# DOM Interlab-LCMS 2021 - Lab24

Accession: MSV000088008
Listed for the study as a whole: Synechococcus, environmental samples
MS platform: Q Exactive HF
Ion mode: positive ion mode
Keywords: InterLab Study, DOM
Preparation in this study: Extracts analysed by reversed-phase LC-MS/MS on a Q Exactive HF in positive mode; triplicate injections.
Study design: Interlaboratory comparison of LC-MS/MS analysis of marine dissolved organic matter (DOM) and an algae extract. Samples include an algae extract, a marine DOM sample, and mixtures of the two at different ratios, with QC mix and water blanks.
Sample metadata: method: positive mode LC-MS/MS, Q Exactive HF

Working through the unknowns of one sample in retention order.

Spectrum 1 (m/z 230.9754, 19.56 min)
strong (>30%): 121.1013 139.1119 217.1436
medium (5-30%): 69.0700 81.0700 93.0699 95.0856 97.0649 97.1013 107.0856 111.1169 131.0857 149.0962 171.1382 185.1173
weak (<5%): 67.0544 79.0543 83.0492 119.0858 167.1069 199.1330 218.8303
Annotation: No formula scored well. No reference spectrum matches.

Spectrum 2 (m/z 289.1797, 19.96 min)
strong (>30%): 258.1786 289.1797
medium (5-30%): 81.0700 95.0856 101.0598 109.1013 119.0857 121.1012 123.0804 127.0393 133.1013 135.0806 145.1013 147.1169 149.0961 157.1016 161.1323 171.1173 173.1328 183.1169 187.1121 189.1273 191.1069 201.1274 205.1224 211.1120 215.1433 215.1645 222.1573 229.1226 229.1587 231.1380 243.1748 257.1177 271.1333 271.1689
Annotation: Composition C18H25O3+; not identified further.
Annotated peaks: 289.1797 C18H25O3+ (precursor); 271.1689 C18H23O2+; 243.1748 C17H23O+; 231.1380 C15H19O2+; 229.1587 C16H21O+; 229.1226 C15H17O2+; 215.1433 C15H19O+; 211.1120 C15H15O+; 205.1224 C13H17O2+; 201.1274 C14H17O+; 191.1069 C12H15O2+; 189.1273 C13H17O+; 187.1121 C13H15O+; 183.1169 C14H15+; 173.1328 C13H17+; 171.1173 C13H15+; 161.1323 C12H17+; 157.1016 C12H13+; 149.0961 C10H13O+; 147.1169 C11H15+; 145.1013 C11H13+; 135.0806 C9H11O+; 133.1013 C10H13+; 127.0393 C6H7O3+; 123.0804 C8H11O+; 121.1012 C9H13+; 119.0857 C9H11+; 109.1013 C8H13+; 101.0598 C5H9O2+; 95.0856 C7H11+; 81.0700 C6H9+

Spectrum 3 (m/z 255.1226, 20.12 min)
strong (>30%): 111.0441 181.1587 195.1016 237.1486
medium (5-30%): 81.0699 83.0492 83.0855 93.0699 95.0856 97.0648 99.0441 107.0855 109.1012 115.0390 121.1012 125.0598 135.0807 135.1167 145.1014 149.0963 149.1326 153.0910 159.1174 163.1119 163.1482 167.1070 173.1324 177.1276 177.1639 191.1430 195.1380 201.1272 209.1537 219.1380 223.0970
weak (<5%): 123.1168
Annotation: Mass differences fit C2H4O2 to 195.1016. By mass alone: 167.1070 C10H15O2+, 163.1119 C11H15O+, 153.0910 C9H13O2+, 149.1326 C11H17+, 149.0963 C10H13O+, 145.1014 C11H13+, 135.1167 C10H15+, 135.0807 C9H11O+, 125.0598 C7H9O2+, 121.1012 C9H13+, 115.0390 C5H7O3+, 111.0441 C6H7O2+, 109.1012 C8H13+, 107.0855 C8H11+, 99.0441 C5H7O2+, 97.0648 C6H9O+, 95.0856 C7H11+, 93.0699 C7H9+, 83.0855 C6H11+, 83.0492 C5H7O+, 81.0699 C6H9+. No formula scored well. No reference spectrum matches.

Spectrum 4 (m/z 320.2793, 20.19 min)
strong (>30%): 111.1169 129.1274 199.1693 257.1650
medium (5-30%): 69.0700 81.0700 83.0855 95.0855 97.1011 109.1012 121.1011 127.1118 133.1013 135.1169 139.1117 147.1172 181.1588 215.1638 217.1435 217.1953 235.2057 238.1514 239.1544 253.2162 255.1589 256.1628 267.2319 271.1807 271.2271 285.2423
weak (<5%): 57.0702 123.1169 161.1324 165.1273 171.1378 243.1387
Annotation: Ion C17H38NO4+, likely [M+NH4]+ of C17H34O4; structure open.
Annotated peaks: 285.2423 C17H33O3+; 271.2271 C16H31O3+; 267.2319 C17H31O2+; 253.2162 C16H29O2+; 235.2057 C16H27O+; 217.1953 C16H25+; 171.1378 C10H19O2+; 165.1273 C11H17O+; 161.1324 C12H17+; 147.1172 C11H15+; 139.1117 C9H15O+; 135.1169 C10H15+; 133.1013 C10H13+; 129.1274 C8H17O+; 127.1118 C8H15O+; 123.1169 C9H15+; 121.1011 C9H13+; 111.1169 C8H15+; 109.1012 C8H13+; 97.1011 C7H13+; 95.0855 C7H11+; 83.0855 C6H11+; 81.0700 C6H9+; 69.0700 C5H9+; 57.0702 C4H9+

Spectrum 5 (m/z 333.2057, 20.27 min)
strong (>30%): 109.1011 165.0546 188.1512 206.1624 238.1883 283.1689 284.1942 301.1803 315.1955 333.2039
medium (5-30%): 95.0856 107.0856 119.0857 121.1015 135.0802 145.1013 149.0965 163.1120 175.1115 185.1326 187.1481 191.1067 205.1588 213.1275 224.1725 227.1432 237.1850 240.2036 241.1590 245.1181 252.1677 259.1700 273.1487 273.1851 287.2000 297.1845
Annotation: Mass differences fit H2O to 315.1955, CH4O to 301.1803, CH2O2 to 287.2000, C2H4O2 to 273.1851. By mass alone: 163.1120 C11H15O+, 149.0965 C10H13O+, 145.1013 C11H13+, 135.0802 C9H11O+, 121.1015 C9H13+, 119.0857 C9H11+, 109.1011 C8H13+, 107.0856 C8H11+, 95.0856 C7H11+. No formula scored well. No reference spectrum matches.

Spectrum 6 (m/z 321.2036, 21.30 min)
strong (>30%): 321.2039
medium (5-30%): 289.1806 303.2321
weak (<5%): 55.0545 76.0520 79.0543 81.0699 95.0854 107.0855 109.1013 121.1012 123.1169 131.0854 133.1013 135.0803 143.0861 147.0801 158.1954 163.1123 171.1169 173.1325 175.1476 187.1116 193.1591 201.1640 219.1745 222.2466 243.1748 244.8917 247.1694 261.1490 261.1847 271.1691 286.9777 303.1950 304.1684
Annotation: Composition C17H30NaO4+; not identified further. Another ion of the same compound would help confirm this.
Annotated peaks: 321.2039 C17H30NaO4+ (precursor); 261.1847 C17H25O2+; 247.1694 C16H23O2+; 243.1748 C17H23O+; 219.1745 C15H23O+; 201.1640 C15H21+; 193.1591 C13H21O+; 175.1476 C13H19+; 173.1325 C13H17+; 171.1169 C13H15+; 163.1123 C11H15O+; 147.0801 C10H11O+; 143.0861 C11H11+; 135.0803 C9H11O+; 133.1013 C10H13+; 131.0854 C10H11+; 123.1169 C9H15+; 121.1012 C9H13+; 109.1013 C8H13+; 107.0855 C8H11+; 95.0854 C7H11+; 81.0699 C6H9+; 79.0543 C6H7+; 55.0545 C4H7+

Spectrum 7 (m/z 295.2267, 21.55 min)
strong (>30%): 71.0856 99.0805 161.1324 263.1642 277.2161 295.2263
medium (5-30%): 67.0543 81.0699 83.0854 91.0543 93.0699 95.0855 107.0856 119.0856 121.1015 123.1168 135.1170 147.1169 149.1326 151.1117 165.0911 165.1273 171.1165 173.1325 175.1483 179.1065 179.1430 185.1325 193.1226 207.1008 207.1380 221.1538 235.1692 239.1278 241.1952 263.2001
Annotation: Composition C18H31O3+; not identified further.
Annotated peaks: 295.2263 C18H31O3+ (precursor); 277.2161 C18H29O2+; 263.2001 C17H27O2+; 241.1952 C18H25+; 235.1692 C15H23O2+; 221.1538 C14H21O2+; 207.1380 C13H19O2+; 193.1226 C12H17O2+; 179.1430 C12H19O+; 179.1065 C11H15O2+; 175.1483 C13H19+; 165.1273 C11H17O+; 165.0911 C10H13O2+; 161.1324 C12H17+; 151.1117 C10H15O+; 149.1326 C11H17+; 147.1169 C11H15+; 135.1170 C10H15+; 123.1168 C9H15+; 121.1015 C9H13+; 119.0856 C9H11+; 107.0856 C8H11+; 99.0805 C6H11O+; 95.0855 C7H11+; 93.0699 C7H9+; 91.0543 C7H7+; 83.0854 C6H11+; 81.0699 C6H9+; 71.0856 C5H11+; 67.0543 C5H7+

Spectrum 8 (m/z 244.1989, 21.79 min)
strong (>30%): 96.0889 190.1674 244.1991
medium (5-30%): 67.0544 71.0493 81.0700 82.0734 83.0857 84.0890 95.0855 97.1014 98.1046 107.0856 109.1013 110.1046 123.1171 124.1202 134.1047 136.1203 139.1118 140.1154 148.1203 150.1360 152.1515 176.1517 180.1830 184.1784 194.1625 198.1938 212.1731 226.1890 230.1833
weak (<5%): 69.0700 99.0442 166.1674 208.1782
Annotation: Composition C14H27O3+; not identified further. The selected precursor is its M+1 isotope peak.

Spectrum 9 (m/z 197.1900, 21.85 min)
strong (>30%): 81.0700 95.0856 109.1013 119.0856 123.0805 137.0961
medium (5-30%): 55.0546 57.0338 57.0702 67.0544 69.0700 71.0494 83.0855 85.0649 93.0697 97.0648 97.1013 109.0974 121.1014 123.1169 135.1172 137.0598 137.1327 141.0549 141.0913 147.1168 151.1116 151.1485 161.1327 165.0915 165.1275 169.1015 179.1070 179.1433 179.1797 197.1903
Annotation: Ion C13H25O+, likely [M+H]+ of C13H24O; structure open.
Annotated peaks: 197.1903 C13H25O+ (precursor); 179.1797 C13H23+; 151.1485 C11H19+; 137.1327 C10H17+; 135.1172 C10H15+; 123.1169 C9H15+; 109.1013 C8H13+; 97.1013 C7H13+; 97.0648 C6H9O+; 95.0856 C7H11+; 93.0697 C7H9+; 85.0649 C5H9O+; 83.0855 C6H11+; 81.0700 C6H9+; 71.0494 C4H7O+; 69.0700 C5H9+; 67.0544 C5H7+; 57.0702 C4H9+; 57.0338 C3H5O+; 55.0546 C4H7+

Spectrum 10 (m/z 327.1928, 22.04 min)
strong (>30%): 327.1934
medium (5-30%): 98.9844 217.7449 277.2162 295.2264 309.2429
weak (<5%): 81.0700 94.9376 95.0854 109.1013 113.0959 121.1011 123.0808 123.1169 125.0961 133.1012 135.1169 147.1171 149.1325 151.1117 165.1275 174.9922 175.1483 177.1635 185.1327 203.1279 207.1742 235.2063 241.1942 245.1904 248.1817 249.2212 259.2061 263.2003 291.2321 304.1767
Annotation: Composition C19H28NaO3+; not identified further. Another ion of the same compound would help confirm this.
Annotated peaks: 327.1934 C19H28NaO3+ (precursor); 263.2003 C17H27O2+; 259.2061 C18H27O+; 245.1904 C17H25O+; 241.1942 C18H25+; 235.2063 C16H27O+; 207.1742 C14H23O+; 185.1327 C14H17+; 177.1635 C13H21+; 175.1483 C13H19+; 165.1275 C11H17O+; 151.1117 C10H15O+; 149.1325 C11H17+; 147.1171 C11H15+; 135.1169 C10H15+; 133.1012 C10H13+; 125.0961 C8H13O+; 123.1169 C9H15+; 123.0808 C8H11O+; 121.1011 C9H13+; 113.0959 C7H13O+; 109.1013 C8H13+; 95.0854 C7H11+; 81.0700 C6H9+

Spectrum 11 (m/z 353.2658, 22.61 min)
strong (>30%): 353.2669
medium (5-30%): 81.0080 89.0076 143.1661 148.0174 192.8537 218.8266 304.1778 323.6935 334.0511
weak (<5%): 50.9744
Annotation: Tentative composition C19H38NaO4+. Another ion of the same compound would help confirm this.

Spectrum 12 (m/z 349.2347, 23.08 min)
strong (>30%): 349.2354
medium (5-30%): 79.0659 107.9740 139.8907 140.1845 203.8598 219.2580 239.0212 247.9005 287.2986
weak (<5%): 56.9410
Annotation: Tentative composition C19H34NaO4+. Another ion of the same compound would help confirm this.

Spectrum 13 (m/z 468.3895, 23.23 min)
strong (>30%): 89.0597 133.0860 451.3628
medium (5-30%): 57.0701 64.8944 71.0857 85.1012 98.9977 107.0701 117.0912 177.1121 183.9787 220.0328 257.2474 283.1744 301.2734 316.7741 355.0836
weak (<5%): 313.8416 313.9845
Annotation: [M+NH4]+ of C24H50O7; a weak lead is Hexaethylene glycol monododecyl ether, CCCCCCCCCCCCOCCOCCOCCOCCOCCOCCO or something close to it. Likely class: Organooxygen compounds.
Annotated peaks: 451.3628 C24H51O7+; 283.1744 C12H27O7+; 257.2474 C16H33O2+; 117.0912 C6H13O2+; 107.0701 C4H11O3+; 85.1012 C6H13+; 71.0857 C5H11+; 57.0701 C4H9+
Ranked candidates for C24H50O7 [M+NH4]+: 0.64 Hexaethylene glycol monododecyl ether, CCCCCCCCCCCCOCCOCCOCCOCCOCCOCCO; 0.36 other

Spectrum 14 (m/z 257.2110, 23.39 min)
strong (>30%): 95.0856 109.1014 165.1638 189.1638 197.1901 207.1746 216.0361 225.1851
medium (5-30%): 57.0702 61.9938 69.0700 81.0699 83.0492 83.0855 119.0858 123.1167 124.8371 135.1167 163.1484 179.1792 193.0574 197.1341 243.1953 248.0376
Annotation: Ion C15H29O3+, likely [M+H]+ of C15H28O3; structure open.
Annotated peaks: 243.1953 C14H27O3+; 225.1851 C14H25O2+; 207.1746 C14H23O+; 197.1901 C13H25O+; 189.1638 C14H21+; 179.1792 C13H23+; 165.1638 C12H21+; 163.1484 C12H19+; 135.1167 C10H15+; 123.1167 C9H15+; 119.0858 C9H11+; 109.1014 C8H13+; 95.0856 C7H11+; 83.0855 C6H11+; 83.0492 C5H7O+; 81.0699 C6H9+; 69.0700 C5H9+; 57.0702 C4H9+

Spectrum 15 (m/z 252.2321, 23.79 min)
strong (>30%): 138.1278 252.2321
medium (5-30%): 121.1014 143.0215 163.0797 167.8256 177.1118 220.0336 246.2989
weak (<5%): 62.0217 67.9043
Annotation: Tentative composition C16H30NO+. A better scan would help confirm this.
Annotated peaks: 252.2321 C16H30NO+ (precursor); 138.1278 C9H16N+; 121.1014 C9H13+

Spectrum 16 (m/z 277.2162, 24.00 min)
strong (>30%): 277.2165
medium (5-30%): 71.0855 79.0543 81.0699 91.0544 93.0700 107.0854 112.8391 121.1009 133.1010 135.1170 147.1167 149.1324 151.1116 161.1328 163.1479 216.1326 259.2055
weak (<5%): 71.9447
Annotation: Composition C18H29O2+; not identified further. Likely class: Fatty Acyls.
Annotated peaks: 277.2165 C18H29O2+ (precursor); 259.2055 C18H27O+; 163.1479 C12H19+; 161.1328 C12H17+; 151.1116 C10H15O+; 149.1324 C11H17+; 147.1167 C11H15+; 135.1170 C10H15+; 133.1010 C10H13+; 121.1009 C9H13+; 107.0854 C8H11+; 93.0700 C7H9+; 91.0544 C7H7+; 81.0699 C6H9+; 79.0543 C6H7+; 71.0855 C5H11+
